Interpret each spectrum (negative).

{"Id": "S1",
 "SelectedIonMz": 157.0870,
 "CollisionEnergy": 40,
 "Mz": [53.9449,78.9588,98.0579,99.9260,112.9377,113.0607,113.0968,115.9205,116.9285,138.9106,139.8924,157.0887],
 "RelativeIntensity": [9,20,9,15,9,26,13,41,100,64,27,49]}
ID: Likely formula C8H14O3 ([M-H]-, ion C8H13O3-). The spectrum may be mixed. RT 21.2 min.

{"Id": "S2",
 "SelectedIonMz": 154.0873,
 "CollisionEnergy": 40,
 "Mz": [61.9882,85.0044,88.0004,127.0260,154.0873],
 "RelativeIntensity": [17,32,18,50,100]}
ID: Tentative composition C8H12NO2-. Some main peaks are unassigned, so the spectrum may be mixed. RT 21.2 min.

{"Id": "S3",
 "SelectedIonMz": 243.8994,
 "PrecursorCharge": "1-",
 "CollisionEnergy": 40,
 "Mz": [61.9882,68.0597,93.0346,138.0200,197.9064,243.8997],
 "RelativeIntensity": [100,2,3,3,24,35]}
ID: Reads as inorganic or metal-containing ion. A better scan would help confirm this. Estimated probability 0.78. RT 21.2 min.

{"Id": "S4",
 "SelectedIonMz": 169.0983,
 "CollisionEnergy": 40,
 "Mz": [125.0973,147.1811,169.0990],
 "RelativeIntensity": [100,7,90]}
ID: Ion formula C8H13N2O2-; adduct and structure open. A better scan would help confirm this. The spectrum may be mixed. RT 21.3 min.

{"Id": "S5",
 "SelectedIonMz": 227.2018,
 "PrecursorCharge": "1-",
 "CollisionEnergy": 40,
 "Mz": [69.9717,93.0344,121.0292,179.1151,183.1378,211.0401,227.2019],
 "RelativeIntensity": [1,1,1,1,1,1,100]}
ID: Ion formula C14H27O2-; adduct and structure open. A better scan would help confirm this. RT 21.3 min.

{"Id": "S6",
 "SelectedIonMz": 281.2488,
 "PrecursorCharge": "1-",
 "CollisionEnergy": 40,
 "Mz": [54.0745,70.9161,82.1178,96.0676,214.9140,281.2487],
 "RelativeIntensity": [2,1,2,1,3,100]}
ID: Tentative composition C18H33O2-. RT 21.3 min.

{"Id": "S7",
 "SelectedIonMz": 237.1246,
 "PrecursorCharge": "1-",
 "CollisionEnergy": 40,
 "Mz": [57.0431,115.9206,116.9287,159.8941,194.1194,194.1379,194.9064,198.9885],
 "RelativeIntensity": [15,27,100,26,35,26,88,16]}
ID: Likely formula C12H18N2O3 ([M-H]-, ion C12H17N2O3-). Some main peaks are unassigned, so the spectrum may be mixed. RT 21.3 min.

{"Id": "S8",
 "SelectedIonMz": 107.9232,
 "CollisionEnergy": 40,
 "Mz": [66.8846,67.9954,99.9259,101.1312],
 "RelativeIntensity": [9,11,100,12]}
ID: Reads as inorganic or metal-containing ion. Estimated probability 0.65. RT 21.3 min.

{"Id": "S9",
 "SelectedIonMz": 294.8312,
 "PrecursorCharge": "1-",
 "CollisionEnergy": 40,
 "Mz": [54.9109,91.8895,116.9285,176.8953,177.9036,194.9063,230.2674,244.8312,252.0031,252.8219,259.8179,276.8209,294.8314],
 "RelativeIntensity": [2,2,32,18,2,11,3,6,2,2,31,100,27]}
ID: Reads as inorganic or metal-containing ion. Estimated probability 0.80. RT 21.3 min.

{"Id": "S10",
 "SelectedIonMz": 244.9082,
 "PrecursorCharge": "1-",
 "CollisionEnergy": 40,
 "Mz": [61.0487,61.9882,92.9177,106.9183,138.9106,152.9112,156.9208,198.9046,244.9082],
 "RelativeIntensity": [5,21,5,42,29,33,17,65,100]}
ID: Reads as inorganic or metal-containing ion. Estimated probability 0.80. The spectrum may be mixed. RT 21.3 min.

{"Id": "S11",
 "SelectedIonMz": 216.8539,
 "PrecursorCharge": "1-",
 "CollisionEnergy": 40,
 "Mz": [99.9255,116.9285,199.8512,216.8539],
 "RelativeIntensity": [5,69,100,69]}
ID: Reads as inorganic or metal-containing ion. Estimated probability 0.80. RT 21.3 min.

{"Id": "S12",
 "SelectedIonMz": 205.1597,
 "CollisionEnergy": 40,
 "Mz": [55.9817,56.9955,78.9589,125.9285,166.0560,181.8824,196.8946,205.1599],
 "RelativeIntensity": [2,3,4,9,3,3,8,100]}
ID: Tentative composition C14H21O-. This spectrum alone may not be enough to confirm it. RT 21.3 min.

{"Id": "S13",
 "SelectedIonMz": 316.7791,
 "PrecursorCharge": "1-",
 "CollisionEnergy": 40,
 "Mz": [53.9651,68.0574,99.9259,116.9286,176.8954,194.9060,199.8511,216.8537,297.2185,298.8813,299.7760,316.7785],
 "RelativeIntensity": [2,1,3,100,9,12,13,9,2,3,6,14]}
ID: Reads as inorganic or metal-containing ion. Estimated probability 0.80. The spectrum may be mixed. RT 21.3 min.

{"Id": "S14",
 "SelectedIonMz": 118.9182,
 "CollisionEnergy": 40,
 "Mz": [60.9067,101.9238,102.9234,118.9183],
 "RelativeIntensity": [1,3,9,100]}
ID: Reads as inorganic or metal-containing ion. A better scan would help confirm this. Estimated probability 0.78. RT 21.3 min.

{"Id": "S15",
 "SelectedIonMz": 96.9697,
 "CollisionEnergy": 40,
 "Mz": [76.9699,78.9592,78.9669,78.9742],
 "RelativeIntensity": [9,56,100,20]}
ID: Reads as inorganic or metal-containing ion. Estimated probability 0.80. RT 21.3 min.

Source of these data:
Acquired on: Thermo Q Exactive HF-X Orbitrap
Method: negative ion data-dependent MS/MS
Run type: pooled QC
This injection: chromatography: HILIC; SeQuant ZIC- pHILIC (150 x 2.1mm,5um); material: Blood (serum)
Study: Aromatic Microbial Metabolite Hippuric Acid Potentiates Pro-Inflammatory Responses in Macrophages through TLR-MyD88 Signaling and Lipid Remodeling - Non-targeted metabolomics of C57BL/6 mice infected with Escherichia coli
